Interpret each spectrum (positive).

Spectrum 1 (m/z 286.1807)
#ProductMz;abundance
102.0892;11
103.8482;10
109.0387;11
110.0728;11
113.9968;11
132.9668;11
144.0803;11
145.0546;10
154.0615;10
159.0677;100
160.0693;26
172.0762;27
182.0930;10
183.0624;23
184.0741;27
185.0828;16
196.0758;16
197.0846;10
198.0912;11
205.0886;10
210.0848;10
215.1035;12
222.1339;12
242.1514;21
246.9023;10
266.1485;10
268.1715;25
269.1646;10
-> Ion C18H24NO2+, likely [M+H]+ of C18H23NO2; structure open. Retention time: 4.3 min.

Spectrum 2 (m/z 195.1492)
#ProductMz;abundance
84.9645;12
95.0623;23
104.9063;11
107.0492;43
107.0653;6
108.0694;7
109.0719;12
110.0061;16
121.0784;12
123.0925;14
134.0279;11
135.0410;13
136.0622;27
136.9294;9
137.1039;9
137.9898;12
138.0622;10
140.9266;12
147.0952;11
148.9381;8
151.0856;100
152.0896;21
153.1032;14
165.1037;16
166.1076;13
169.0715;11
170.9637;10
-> Tentative composition C11H19N2O+. Retention time: 4.4 min.

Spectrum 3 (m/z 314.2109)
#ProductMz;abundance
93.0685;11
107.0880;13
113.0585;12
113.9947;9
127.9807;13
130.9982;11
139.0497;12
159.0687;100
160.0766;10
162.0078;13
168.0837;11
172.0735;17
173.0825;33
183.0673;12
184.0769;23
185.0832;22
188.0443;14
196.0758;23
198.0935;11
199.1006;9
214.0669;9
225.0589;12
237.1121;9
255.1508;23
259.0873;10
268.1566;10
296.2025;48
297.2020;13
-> Ion C20H28NO2+, likely [M+H]+ of C20H27NO2; structure open. Class: Quinolines and derivatives. (p = 0.81). Retention time: 4.9 min.
Peaks: 93.0685 = C7H9+; 113.0585 = C6H9O2+; 160.0766 = C10H10NO+ loss of C10H18O; 184.0769 = C12H10NO+ loss of C8H18O; 296.2025 = C20H26NO+ loss of H2O

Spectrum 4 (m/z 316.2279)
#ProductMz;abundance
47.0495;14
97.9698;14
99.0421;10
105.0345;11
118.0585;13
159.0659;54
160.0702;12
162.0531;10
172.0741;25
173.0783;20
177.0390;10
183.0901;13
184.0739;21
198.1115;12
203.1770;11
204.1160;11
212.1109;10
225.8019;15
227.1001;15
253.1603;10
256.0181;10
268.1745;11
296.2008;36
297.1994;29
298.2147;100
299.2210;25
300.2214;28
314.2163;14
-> The ion is C20H30NO2+. Some main peaks are unassigned, so the spectrum may be mixed. Retention time: 5.2 min.

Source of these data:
Source given for the study: Homo sapiens
Instrument: maXis
Preparation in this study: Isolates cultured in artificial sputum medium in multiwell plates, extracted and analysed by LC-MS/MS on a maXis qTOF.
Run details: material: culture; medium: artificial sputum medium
Data set: CF Strains ASM Media
